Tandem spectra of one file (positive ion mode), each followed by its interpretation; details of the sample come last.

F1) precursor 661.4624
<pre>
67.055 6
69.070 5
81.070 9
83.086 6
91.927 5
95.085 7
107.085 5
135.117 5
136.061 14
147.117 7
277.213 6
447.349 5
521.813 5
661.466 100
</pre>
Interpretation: Best ion formula, uncertain: C37H66NaO8+. This ion alone may not settle the call. Eluted at 338 s.
Peaks:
67.055 C5H7+
69.070 C5H9+
81.070 C6H9+
83.086 C6H11+
95.085 C7H11+
107.085 C8H11+
135.117 C10H15+
147.117 C11H15+
277.213 C16H30NaO2+
447.349 C28H47O4+
661.466 C37H66NaO8+ precursor

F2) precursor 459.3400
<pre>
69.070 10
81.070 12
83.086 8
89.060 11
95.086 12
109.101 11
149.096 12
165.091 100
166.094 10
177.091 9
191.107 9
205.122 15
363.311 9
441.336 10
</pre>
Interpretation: By mass alone: 109.101 C8H13+, 95.086 C7H11+, 89.060 C4H9O2+, 83.086 C6H11+, 81.070 C6H9+, 69.070 C5H9+. Tentative formulas, best first: C24H47N2O6+ (score 0.09, explains 95%). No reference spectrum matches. Eluted at 338 s.

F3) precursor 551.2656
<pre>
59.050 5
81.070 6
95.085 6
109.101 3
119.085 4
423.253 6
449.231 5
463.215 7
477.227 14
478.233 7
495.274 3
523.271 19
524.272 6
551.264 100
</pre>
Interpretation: Neutral losses: CO to 523.271. By mass alone: 119.085 C9H11+, 109.101 C8H13+, 95.085 C7H11+, 81.070 C6H9+, 59.050 C3H7O+. Tentative formulas, best first: C32H39O8+ (score 0.24, explains 88%). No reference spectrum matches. Eluted at 338 s.

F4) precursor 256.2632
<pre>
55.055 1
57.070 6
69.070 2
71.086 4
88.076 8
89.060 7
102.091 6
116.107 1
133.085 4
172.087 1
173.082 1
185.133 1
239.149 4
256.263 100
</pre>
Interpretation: [M+H]+ of C16H33NO; probably Palmitamide, CCCCCCCCCCCCCCCC(N)=O or a near isomer. Likely class: Fatty Acyls. Eluted at 338 s.
Possible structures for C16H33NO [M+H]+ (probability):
85% Palmitamide, CCCCCCCCCCCCCCCC(N)=O
15% other
Peaks:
55.055 C4H7+
57.070 C4H9+
69.070 C5H9+
71.086 C5H11+
88.076 C4H10NO+
102.091 C5H12NO+
116.107 C6H14NO+
256.263 C16H34NO+ precursor

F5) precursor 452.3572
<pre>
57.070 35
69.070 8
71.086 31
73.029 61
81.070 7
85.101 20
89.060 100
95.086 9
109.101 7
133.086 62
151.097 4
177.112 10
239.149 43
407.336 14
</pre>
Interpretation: Likely formula C23H46O7 ([M+NH4]+, ion C23H50NO7+). Likely class: Carboxylic acids and derivatives. Eluted at 339 s.
Possible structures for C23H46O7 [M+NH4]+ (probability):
9% CCCCCCCCCCCCOCCOCCOCCOCCOCCOC=O (in silico)
7% C=CCCCCCCCCCOCCOCCOCCOCCOCCOCCO
84% other
Peaks:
57.070 C4H9+
69.070 C5H9+
71.086 C5H11+
73.029 C3H5O2+
81.070 C6H9+
85.101 C6H13+
89.060 C4H9O2+
95.086 C7H11+
109.101 C8H13+
133.086 C6H13O3+
177.112 C8H17O4+
239.149 C10H23O6+
407.336 C22H47O6+ (CH3NO lost)

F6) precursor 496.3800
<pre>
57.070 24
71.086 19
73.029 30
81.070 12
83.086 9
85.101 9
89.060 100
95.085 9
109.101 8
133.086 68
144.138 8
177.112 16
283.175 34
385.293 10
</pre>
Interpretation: Likely formula C25H50O8 ([M+NH4]+, ion C25H54NO8+). Likely class: Carboxylic acids and derivatives. Eluted at 339 s.
Possible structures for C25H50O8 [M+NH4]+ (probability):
18% CCCCCCCCCCCCOCCOCCOCCOCCOCCOCCOC=O (in silico)
82% other
Peaks:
57.070 C4H9+
71.086 C5H11+
73.029 C3H5O2+
81.070 C6H9+
83.086 C6H11+
85.101 C6H13+
89.060 C4H9O2+
95.085 C7H11+
109.101 C8H13+
133.086 C6H13O3+
177.112 C8H17O4+
283.175 C12H27O7+
385.293 C22H41O5+

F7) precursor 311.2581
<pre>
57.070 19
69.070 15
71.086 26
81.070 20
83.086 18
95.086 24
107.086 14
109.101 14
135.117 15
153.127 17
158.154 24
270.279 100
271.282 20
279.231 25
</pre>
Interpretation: Composition C19H35O3+; not identified further. Eluted at 339 s.
Peaks:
57.070 C4H9+
69.070 C5H9+
71.086 C5H11+
81.070 C6H9+
83.086 C6H11+
95.086 C7H11+
107.086 C8H11+
109.101 C8H13+
135.117 C10H15+
153.127 C10H17O+
279.231 C18H31O2+ (CH4O lost)

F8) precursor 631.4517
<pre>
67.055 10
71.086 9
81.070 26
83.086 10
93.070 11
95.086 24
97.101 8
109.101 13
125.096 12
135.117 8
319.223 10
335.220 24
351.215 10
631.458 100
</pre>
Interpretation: Likely formula C36H64O7 ([M+Na]+, ion C36H64NaO7+). This scan alone may not settle the call. Eluted at 339 s.
Peaks:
67.055 C5H7+
71.086 C5H11+
81.070 C6H9+
83.086 C6H11+
93.070 C7H9+
95.086 C7H11+
97.101 C7H13+
109.101 C8H13+
125.096 C8H13O+
135.117 C10H15+
319.223 C18H32NaO3+
631.458 C36H64NaO7+ precursor

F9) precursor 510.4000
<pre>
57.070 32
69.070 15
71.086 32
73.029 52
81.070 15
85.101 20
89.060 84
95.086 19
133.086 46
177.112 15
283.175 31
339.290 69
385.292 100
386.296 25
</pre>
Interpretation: Best ion formula, uncertain: C26H56NO8+. Eluted at 339 s.
Peaks:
57.070 C4H9+
69.070 C5H9+
71.086 C5H11+
73.029 C3H5O2+
81.070 C6H9+
85.101 C6H13+
89.060 C4H9O2+
95.086 C7H11+
133.086 C6H13O3+
177.112 C8H17O4+
283.175 C12H27O7+

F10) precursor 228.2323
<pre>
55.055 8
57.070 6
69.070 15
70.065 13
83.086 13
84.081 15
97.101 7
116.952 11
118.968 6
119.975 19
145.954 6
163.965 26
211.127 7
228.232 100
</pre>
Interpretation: Best ion formula, uncertain: C14H30NO+. This scan alone may not settle the call. Eluted at 340 s.

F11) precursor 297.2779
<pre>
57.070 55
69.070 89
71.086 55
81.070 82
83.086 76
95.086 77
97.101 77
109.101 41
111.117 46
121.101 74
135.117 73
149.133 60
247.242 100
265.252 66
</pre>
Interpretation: Tentatively the lipid FA 18:1 methyl ester (C19H36O2, [M+H]+). Eluted at 341 s.
Peaks:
57.070 C4H9+
69.070 C5H9+
71.086 C5H11+
81.070 C6H9+
83.086 C6H11+
95.086 C7H11+
97.101 C7H13+
109.101 C8H13+
111.117 C8H15+
135.117 C10H15+
149.133 C11H17+
247.242 C18H31+ (CH6O2 lost)
265.252 C18H33O+ (CH4O lost)

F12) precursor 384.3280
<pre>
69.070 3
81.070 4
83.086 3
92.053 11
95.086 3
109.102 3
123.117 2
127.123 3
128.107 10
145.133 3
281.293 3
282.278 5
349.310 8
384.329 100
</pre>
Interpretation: By mass alone: 127.123 C7H15N2+, 123.117 C9H15+, 109.102 C8H13+, 95.086 C7H11+, 83.086 C6H11+, 81.070 C6H9+, 69.070 C5H9+. No confident formula. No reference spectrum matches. Eluted at 341 s.

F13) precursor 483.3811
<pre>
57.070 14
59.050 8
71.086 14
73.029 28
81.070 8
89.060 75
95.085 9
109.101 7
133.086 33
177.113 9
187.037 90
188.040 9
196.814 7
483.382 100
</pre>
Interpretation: Likely formula C30H52O3 ([M+Na]+, ion C30H52NaO3+). This scan alone may not settle the call. Eluted at 342 s.
Peaks:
57.070 C4H9+
59.050 C3H7O+
71.086 C5H11+
73.029 C3H5O2+
81.070 C6H9+
95.085 C7H11+
109.101 C8H13+
187.037 C9H8NaO3+
483.382 C30H52NaO3+ precursor

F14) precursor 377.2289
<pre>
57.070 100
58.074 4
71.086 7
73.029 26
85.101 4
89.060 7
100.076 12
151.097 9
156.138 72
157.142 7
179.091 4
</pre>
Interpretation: By mass alone: 89.060 C4H9O2+, 73.029 C3H5O2+, 71.086 C5H11+, 57.070 C4H9+. Tentative formulas, best first: C17H33N2O7+ (score 0.20, explains 89%). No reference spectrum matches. Eluted at 342 s.

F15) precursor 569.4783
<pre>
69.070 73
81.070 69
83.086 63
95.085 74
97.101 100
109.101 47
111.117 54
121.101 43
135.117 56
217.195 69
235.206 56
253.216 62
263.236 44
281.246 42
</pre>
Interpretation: Likely formula C34H64O6 ([M+H]+, ion C34H65O6+). Eluted at 342 s.
Peaks:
69.070 C5H9+
81.070 C6H9+
83.086 C6H11+
95.085 C7H11+
97.101 C7H13+
109.101 C8H13+
111.117 C8H15+
135.117 C10H15+
217.195 C16H25+
235.206 C16H27O+
253.216 C16H29O2+
263.236 C18H31O+
281.246 C18H33O2+

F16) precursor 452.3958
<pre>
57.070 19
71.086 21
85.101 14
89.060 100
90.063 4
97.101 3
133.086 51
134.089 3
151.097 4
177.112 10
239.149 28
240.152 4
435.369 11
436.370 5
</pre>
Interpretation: [M+NH4]+ of C24H50O6; a weak lead is CCCCCCCCCCCCCCOCCOCCOCCOCCOCCO or something close to it. Likely class: Organooxygen compounds. Eluted at 342 s.
Possible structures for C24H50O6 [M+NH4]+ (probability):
55% CCCCCCCCCCCCCCOCCOCCOCCOCCOCCO
45% other
Peaks:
57.070 C4H9+
71.086 C5H11+
85.101 C6H13+
239.149 C10H23O6+
435.369 C24H51O6+ (NH3 lost)

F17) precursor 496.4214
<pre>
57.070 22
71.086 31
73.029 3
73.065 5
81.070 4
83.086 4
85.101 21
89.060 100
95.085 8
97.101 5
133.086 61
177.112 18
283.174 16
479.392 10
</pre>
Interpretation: [M+NH4]+ of C26H54O7; a weak lead is 3,6,9,12,15,18-Hexaoxadotriacontan-1-ol, CCCCCCCCCCCCCCOCCOCCOCCOCCOCCOCCO or something close to it. Likely class: Organooxygen compounds. Eluted at 342 s.
Possible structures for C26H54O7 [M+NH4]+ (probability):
59% 3,6,9,12,15,18-Hexaoxadotriacontan-1-ol, CCCCCCCCCCCCCCOCCOCCOCCOCCOCCOCCO
41% other
Peaks:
57.070 C4H9+
71.086 C5H11+
73.065 C4H9O+
83.086 C6H11+
85.101 C6H13+
95.085 C7H11+
97.101 C7H13+
283.174 C12H27O7+
479.392 C26H55O7+ (NH3 lost)

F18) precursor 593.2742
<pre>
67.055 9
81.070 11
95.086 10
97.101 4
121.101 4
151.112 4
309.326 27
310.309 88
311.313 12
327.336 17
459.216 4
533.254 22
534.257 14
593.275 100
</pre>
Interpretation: Neutral losses: C2H4O2 to 533.254. By mass alone: 95.086 C7H11+, 81.070 C6H9+, 67.055 C5H7+. No confident formula. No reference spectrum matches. Eluted at 343 s.

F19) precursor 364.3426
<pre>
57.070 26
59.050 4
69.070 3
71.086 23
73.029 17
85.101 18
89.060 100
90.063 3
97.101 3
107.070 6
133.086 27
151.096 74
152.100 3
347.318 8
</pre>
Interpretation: [M+NH4]+ of C20H42O4; a weak lead is 2-[2-(2-tetradecoxyethoxy)ethoxy]ethanol, CCCCCCCCCCCCCCOCCOCCOCCO or something close to it. Likely class: Organooxygen compounds. Eluted at 343 s.
Possible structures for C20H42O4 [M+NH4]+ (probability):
58% 2-[2-(2-tetradecoxyethoxy)ethoxy]ethanol, CCCCCCCCCCCCCCOCCOCCOCCO
42% other
Peaks:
57.070 C4H9+
71.086 C5H11+
73.029 C3H5O2+
85.101 C6H13+
107.070 C4H11O3+
151.096 C6H15O4+
347.318 C20H43O4+ (NH3 lost)

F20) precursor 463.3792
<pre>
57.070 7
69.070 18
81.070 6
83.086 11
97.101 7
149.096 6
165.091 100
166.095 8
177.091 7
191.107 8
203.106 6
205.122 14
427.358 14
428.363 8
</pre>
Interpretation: [M+H]+ of C29H50O4; a weak lead is Cc1c(C)c2c(c(C)c1O)CCC(C)(CCCC(C)CCCC(C)(O)CCCC(C)(C)O)O2 or something close to it. Likely class: Prenol lipids. Eluted at 344 s.
Possible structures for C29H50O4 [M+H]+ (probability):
15% Cc1c(C)c2c(c(C)c1O)CCC(C)(CCCC(C)CCCC(C)(O)CCCC(C)(C)O)O2
5% Cc1c(C)c2c(c(C)c1O)CCC(C)(CCCC(C)CC(O)CC(C)CCCC(C)(C)O)O2
80% other
Peaks:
57.070 C4H9+
69.070 C5H9+
81.070 C6H9+
83.086 C6H11+
97.101 C7H13+
149.096 C10H13O+
165.091 C10H13O2+
177.091 C11H13O2+
191.107 C12H15O2+
203.106 C13H15O2+
205.122 C13H17O2+
427.358 C29H47O2+ (2 H2O lost)

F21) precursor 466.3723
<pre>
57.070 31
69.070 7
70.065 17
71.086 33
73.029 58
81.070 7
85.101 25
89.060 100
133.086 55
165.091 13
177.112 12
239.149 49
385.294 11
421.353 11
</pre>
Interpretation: Likely formula C24H48O7 ([M+NH4]+, ion C24H52NO7+). Likely class: Carboxylic acids and derivatives. This scan alone may not settle the call. Eluted at 344 s.
Possible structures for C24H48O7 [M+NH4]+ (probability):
6% CCCCCCCCCCCCCC(=O)OCCOCCOCCOCCOCCO
5% CCCCCCCCCCCCCOCCOCCOCCOCCOCCOC=O (in silico)
3% CCCCCCCCCCCCOCCOCCOCCOCCOCCOC(C)=O
86% other
Peaks:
57.070 C4H9+
69.070 C5H9+
71.086 C5H11+
73.029 C3H5O2+
81.070 C6H9+
85.101 C6H13+
165.091 C10H13O2+
239.149 C10H23O6+
385.294 C22H41O5+ (C2H11NO2 lost)
421.353 C23H49O6+ (CH3NO lost)

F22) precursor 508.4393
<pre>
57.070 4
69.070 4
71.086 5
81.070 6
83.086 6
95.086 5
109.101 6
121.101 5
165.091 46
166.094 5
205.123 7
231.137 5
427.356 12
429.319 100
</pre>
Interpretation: Best ion formula, uncertain: C31H58NO4+. This scan alone may not settle the call. Much of the strong signal is not assigned to this ion. Eluted at 344 s.

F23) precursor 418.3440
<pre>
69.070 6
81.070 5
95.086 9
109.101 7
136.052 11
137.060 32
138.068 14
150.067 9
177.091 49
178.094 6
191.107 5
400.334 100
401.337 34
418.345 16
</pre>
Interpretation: Neutral losses: H2O to 400.334. By mass alone: 109.101 C8H13+, 95.086 C7H11+, 81.070 C6H9+, 69.070 C5H9+. No confident formula. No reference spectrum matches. Eluted at 345 s.

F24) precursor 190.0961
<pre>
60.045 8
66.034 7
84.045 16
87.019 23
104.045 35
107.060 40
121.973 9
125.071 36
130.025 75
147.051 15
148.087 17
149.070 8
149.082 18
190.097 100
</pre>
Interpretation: Likely formula C10H11N3O ([M+H]+, ion C10H12N3O+). Eluted at 346 s.

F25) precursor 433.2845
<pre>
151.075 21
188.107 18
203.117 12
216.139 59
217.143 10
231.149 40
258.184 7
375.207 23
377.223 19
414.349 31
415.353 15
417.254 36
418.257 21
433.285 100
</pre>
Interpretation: Best ion formula, uncertain: C28H37N2O2+. This spectrum alone may not be enough to confirm it. Eluted at 348 s.
Possible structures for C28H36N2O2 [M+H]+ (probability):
42% CCOc1ccc2c(c1)C(C)=CC(C)(C)N2c1cc(OCC)cc2c1NC(C)(C)C=C2C
58% other
Peaks:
151.075 C9H11O2+
188.107 C12H14NO+
203.117 C12H15N2O+
216.139 C14H18NO+
231.149 C14H19N2O+
258.184 C17H24NO+
375.207 C24H27N2O2+ (C4H10 lost)
377.223 C24H29N2O2+ (C4H8 lost)
417.254 C27H33N2O2+ (CH4 lost)
433.285 C28H37N2O2+ precursor

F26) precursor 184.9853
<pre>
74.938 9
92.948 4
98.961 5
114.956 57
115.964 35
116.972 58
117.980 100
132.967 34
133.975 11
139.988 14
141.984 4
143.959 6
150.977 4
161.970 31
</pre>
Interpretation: Reads as inorganic or metal-containing ion. Eluted at 349 s.

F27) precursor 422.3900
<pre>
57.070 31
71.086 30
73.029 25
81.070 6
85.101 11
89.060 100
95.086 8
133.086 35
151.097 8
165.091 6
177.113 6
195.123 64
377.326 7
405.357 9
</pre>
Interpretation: By mass alone: 95.086 C7H11+, 89.060 C4H9O2+, 85.101 C6H13+, 81.070 C6H9+, 73.029 C3H5O2+, 71.086 C5H11+, 57.070 C4H9+. No confident formula. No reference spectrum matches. Eluted at 349 s.

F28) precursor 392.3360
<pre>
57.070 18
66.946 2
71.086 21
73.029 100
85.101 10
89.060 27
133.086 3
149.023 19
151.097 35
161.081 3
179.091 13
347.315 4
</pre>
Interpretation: Likely formula C21H42O5 ([M+NH4]+, ion C21H46NO5+). Eluted at 349 s.
Possible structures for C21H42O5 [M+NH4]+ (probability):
19% CCCCCCCCCCCCCCOCCOCCOCCOC=O (in silico)
81% other
Peaks:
57.070 C4H9+
71.086 C5H11+
73.029 C3H5O2+
85.101 C6H13+
151.097 C6H15O4+
179.091 C7H15O5+

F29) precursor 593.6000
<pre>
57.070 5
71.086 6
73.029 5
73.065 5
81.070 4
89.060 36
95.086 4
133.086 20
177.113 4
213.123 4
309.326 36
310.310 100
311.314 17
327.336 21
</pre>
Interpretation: [M+H]+ of C38H76N2O2; a weak lead is CCCCCCCCCCCCCCCCCC(=O)NCCNC(=O)CCCCCCCCCCCCCCCCC or something close to it. Likely class: Fatty Acyls. Eluted at 350 s.
Possible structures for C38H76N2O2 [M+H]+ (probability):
62% CCCCCCCCCCCCCCCCCC(=O)NCCNC(=O)CCCCCCCCCCCCCCCCC
38% other
Peaks:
57.070 C4H9+
71.086 C5H11+
73.029 C3H5O2+
73.065 C4H9O+
95.086 C7H11+
309.326 C20H41N2+
310.310 C20H40NO+
327.336 C20H43N2O+

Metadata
Source: Mus musculus
Acquired on: Q Exactive
Preparation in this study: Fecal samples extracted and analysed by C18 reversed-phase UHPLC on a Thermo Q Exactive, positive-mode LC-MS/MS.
Run details: method: C18 RP UHPLC, Q Exactive, positive mode; treatment: sleep disruption; latitude and longitude as deposited: 42.06 N, 87.67 W; time: before sleep disruption; material: feces; medium: regular chow diet; strain: C57BL/6N
Data set: ONR MouseStudy
